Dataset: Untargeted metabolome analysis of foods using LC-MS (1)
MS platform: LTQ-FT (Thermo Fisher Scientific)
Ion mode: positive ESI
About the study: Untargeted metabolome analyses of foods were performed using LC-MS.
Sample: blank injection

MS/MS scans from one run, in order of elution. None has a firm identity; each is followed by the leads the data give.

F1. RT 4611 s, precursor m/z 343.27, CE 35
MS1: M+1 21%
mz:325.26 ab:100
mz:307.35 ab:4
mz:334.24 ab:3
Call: Best ion formula, uncertain: C20H39O2S+. This spectrum alone may not be enough to confirm it.

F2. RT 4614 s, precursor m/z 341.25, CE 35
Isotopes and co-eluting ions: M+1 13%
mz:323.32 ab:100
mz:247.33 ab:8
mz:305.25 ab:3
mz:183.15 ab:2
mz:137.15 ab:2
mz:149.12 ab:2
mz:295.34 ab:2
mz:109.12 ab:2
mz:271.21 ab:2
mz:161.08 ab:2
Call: Best ion formula, uncertain: C23H33O2+. This spectrum alone may not be enough to confirm it.

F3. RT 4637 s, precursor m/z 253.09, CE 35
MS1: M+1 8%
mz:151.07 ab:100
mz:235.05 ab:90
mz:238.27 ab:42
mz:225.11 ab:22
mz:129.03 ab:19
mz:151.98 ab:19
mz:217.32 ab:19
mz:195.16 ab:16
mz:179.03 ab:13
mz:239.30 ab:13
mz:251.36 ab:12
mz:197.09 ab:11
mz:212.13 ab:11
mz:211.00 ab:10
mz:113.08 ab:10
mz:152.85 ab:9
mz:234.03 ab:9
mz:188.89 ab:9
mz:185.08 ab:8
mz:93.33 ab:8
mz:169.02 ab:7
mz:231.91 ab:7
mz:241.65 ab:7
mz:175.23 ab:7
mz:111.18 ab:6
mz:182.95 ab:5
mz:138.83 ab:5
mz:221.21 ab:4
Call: Best ion formula, uncertain: C16H13O3+. A better scan would help confirm this.

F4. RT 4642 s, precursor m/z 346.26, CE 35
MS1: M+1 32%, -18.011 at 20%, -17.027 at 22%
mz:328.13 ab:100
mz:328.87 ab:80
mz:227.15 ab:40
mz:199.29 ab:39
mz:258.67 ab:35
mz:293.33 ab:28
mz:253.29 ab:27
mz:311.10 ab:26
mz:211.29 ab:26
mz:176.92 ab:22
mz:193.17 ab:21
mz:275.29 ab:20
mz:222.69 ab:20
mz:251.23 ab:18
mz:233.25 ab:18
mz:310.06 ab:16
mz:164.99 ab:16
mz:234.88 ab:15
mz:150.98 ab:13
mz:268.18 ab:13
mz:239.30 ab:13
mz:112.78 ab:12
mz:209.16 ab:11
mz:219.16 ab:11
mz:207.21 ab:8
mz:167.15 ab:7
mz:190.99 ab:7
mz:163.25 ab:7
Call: Best ion formula, uncertain: C18H36NO5+. This spectrum alone may not be enough to confirm it.

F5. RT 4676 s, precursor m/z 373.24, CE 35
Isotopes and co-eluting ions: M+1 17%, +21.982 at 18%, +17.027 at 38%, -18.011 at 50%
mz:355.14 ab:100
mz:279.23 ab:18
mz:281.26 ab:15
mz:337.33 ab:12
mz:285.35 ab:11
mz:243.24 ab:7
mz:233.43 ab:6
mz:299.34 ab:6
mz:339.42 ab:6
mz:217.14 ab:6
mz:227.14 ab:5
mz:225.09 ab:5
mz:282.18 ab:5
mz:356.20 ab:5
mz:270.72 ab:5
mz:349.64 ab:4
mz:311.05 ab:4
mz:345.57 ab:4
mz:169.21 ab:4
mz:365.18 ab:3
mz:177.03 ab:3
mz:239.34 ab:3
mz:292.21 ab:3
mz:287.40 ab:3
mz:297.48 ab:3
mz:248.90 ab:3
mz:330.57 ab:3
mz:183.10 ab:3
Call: Best ion formula, uncertain: C23H33O4+. This spectrum alone may not be enough to confirm it.

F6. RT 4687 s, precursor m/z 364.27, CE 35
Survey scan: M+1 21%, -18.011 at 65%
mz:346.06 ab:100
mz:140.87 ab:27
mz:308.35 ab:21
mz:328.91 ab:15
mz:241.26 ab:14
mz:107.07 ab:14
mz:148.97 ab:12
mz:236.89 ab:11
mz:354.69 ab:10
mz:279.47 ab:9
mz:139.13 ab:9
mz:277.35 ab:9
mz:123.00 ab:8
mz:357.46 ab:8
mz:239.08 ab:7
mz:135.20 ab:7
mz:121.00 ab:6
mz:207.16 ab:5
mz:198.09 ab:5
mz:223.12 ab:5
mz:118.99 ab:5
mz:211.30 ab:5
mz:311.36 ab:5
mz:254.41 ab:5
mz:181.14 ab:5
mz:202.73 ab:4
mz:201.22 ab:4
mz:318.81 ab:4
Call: Best ion formula, uncertain: C18H38NO6+. This spectrum alone may not be enough to confirm it.

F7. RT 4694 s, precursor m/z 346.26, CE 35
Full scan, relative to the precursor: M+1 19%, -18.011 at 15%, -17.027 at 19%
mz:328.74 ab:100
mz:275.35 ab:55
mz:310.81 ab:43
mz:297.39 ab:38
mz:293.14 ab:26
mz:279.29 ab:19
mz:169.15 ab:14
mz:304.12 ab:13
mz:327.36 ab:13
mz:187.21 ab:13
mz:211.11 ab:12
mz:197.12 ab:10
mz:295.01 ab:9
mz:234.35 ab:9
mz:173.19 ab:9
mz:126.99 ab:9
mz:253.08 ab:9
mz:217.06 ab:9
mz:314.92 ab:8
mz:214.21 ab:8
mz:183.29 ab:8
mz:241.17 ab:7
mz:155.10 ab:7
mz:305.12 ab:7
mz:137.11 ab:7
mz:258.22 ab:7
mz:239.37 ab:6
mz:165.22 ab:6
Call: Best ion formula, uncertain: C18H36NO5+. This spectrum alone may not be enough to confirm it.

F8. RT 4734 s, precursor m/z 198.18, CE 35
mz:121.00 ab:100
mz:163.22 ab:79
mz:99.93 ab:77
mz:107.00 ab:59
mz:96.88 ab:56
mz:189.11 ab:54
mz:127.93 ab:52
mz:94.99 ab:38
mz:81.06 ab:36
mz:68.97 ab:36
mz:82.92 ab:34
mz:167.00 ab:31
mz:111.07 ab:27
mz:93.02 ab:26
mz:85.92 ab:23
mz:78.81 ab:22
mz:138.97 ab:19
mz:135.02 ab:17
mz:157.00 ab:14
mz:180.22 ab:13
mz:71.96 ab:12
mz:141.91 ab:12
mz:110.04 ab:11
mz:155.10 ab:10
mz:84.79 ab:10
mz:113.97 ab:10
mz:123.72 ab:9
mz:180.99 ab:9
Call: Best ion formula, uncertain: C12H24NO+. This spectrum alone may not be enough to confirm it.

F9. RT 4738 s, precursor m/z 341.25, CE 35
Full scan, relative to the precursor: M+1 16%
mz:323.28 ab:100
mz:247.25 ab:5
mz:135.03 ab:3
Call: Best ion formula, uncertain: C23H33O2+. This spectrum alone may not be enough to confirm it.

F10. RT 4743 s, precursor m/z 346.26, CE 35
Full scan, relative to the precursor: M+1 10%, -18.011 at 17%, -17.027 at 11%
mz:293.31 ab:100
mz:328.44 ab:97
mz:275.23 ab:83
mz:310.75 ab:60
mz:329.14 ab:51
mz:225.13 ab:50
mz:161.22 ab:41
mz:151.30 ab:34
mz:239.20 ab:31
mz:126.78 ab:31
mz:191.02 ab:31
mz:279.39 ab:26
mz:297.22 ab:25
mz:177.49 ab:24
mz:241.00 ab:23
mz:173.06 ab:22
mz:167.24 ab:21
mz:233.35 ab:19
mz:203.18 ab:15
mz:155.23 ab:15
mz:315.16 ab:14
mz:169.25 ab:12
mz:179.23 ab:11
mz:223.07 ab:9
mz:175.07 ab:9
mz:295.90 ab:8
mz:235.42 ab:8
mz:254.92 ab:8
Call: Best ion formula, uncertain: C18H36NO5+. This spectrum alone may not be enough to confirm it.

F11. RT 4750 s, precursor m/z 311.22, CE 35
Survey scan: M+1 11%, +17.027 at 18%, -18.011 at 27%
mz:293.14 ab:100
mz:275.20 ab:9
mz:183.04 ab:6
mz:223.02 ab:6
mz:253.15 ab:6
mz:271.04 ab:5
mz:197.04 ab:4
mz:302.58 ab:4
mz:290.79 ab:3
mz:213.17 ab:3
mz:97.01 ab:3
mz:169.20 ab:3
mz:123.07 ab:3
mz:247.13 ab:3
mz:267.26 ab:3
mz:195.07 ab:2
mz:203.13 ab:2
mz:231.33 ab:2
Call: Best ion formula, uncertain: C18H31O4+. This spectrum alone may not be enough to confirm it.

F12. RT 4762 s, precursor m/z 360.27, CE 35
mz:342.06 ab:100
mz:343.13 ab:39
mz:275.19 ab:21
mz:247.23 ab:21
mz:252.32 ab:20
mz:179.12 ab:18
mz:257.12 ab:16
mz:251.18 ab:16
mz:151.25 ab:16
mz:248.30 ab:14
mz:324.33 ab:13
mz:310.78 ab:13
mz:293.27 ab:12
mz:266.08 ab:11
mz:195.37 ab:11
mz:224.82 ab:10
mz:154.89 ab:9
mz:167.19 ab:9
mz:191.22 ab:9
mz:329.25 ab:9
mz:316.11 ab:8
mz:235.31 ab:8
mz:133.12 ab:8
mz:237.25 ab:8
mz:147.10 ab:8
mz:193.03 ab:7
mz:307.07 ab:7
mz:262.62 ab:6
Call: Best ion formula, uncertain: C19H38NO5+. This spectrum alone may not be enough to confirm it. The spectrum may be mixed.

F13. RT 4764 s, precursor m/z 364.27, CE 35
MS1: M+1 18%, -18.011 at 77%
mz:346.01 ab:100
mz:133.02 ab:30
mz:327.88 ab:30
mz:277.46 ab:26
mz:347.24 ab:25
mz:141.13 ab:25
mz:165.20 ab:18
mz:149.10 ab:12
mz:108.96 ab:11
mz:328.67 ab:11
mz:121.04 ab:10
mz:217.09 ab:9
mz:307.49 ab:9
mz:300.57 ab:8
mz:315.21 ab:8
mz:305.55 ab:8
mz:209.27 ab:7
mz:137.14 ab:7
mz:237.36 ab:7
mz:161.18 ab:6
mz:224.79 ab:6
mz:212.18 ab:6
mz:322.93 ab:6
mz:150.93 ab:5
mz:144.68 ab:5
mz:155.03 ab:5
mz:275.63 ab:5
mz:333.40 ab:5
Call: Best ion formula, uncertain: C18H38NO6+. This spectrum alone may not be enough to confirm it.

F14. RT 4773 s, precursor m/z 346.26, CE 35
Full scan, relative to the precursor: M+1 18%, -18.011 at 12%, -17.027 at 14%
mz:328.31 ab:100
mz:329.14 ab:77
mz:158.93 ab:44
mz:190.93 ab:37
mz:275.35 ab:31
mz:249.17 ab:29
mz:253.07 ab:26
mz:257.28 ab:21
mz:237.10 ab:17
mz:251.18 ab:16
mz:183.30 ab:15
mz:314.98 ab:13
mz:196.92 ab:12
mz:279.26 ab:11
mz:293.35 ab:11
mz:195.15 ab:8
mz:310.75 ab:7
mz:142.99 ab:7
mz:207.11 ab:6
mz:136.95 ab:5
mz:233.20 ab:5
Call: Best ion formula, uncertain: C18H36NO5+. This spectrum alone may not be enough to confirm it.

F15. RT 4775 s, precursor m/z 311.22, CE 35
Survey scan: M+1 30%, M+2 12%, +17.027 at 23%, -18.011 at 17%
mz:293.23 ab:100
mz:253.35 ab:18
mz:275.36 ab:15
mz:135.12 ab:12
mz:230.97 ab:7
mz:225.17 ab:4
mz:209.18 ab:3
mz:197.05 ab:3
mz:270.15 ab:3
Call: Best ion formula, uncertain: C18H31O4+. This spectrum alone may not be enough to confirm it.

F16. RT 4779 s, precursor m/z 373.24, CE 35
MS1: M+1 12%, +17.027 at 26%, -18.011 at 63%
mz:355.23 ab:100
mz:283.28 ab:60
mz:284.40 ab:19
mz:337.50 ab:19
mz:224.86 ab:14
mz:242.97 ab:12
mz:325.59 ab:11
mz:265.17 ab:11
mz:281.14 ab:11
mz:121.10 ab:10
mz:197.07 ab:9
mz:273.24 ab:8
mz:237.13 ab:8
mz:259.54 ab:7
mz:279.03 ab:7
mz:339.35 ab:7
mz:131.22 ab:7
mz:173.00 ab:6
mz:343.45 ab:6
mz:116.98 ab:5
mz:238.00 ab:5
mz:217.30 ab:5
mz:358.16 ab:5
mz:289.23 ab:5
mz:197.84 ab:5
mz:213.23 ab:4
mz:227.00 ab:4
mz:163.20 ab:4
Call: Best ion formula, uncertain: C23H33O4+. This spectrum alone may not be enough to confirm it.

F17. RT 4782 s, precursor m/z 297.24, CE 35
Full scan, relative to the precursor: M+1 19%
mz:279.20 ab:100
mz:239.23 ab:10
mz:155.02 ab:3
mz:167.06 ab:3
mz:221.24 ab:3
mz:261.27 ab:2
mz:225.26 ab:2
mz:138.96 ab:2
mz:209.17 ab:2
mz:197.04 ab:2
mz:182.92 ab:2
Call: Best ion formula, uncertain: C18H33O3+. This spectrum alone may not be enough to confirm it.

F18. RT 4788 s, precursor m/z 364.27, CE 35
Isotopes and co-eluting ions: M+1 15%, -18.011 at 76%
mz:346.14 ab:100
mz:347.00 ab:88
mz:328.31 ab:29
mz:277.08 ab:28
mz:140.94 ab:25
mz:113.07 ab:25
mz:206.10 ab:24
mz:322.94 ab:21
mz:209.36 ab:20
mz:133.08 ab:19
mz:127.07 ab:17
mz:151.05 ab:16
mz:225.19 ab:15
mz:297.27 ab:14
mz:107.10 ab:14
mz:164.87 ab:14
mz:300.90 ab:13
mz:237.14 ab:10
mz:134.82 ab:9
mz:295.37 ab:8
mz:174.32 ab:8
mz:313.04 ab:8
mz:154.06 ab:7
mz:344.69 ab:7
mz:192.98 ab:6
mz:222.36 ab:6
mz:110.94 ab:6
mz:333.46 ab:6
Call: Best ion formula, uncertain: C18H38NO6+. This spectrum alone may not be enough to confirm it.

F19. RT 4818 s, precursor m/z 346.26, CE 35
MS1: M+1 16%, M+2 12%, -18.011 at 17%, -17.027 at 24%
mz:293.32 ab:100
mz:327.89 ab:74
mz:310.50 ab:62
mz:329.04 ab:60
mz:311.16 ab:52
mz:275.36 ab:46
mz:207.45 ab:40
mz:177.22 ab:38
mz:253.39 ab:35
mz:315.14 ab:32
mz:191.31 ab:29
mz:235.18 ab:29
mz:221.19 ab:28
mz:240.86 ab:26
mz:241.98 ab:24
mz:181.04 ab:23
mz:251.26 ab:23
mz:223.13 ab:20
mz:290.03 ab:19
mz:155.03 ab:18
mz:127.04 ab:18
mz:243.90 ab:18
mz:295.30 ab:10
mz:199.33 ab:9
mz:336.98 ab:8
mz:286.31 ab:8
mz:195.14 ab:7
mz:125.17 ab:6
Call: Best ion formula, uncertain: C18H36NO5+. This spectrum alone may not be enough to confirm it.
